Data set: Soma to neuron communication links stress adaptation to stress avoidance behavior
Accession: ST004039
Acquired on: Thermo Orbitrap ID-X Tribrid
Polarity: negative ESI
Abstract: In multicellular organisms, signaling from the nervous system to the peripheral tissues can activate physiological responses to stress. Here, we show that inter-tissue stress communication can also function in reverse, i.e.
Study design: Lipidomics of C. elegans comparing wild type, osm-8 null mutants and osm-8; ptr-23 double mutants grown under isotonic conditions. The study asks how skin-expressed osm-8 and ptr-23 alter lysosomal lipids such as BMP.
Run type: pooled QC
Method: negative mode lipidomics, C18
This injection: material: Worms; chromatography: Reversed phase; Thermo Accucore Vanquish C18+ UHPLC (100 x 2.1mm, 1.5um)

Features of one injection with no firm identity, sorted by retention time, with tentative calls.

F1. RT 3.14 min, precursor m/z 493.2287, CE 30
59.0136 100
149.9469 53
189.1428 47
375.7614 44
Tentative composition C22H37O12-. Another ion of the same compound would help confirm this. The spectrum may be mixed.

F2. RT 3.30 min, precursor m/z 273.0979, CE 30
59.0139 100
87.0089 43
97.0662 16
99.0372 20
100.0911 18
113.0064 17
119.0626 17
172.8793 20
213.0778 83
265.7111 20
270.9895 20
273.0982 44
Composition C12H17O7-; not identified further. This scan alone may not settle the call. Confidence 0.96. The spectrum may be mixed.
Peak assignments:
59.0139 C2H3O2-
87.0089 C3H3O3-
97.0662 C6H9O-
213.0778 C10H13O5- (loss of C2H4O2)
273.0982 precursor

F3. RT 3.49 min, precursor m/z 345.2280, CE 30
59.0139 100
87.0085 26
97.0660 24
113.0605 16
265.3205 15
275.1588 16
Tentative composition C18H33O6-. Confidence 0.85. The spectrum may be mixed.
Peak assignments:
59.0139 C2H3O2-
87.0085 C3H3O3-
97.0660 C6H9O-
113.0605 C6H9O2-

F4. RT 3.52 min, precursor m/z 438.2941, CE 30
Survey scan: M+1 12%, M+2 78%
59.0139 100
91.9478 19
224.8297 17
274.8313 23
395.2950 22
Tentative composition C25H41O6-. The selected precursor is its M+1 isotope peak. Confidence 0.82.

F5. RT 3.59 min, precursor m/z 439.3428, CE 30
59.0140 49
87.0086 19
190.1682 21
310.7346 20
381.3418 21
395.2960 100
Formula: undetermined. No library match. The spectrum may be mixed.

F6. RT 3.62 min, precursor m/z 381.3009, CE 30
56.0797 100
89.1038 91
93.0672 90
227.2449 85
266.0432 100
Tentative composition C23H41O4-. Another ion of the same compound would help confirm this. The spectrum may be mixed.

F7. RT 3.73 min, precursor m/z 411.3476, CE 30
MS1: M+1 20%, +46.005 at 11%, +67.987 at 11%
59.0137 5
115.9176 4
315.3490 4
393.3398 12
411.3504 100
Tentative composition C25H47O4-.

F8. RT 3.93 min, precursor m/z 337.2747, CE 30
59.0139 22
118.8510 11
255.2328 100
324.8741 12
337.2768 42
Composition C21H37O3-; not identified further. Confidence 1.00. The spectrum may be mixed.
Peak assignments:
59.0139 C2H3O2-
255.2328 C16H31O2- (loss of C5H6O)
337.2768 precursor
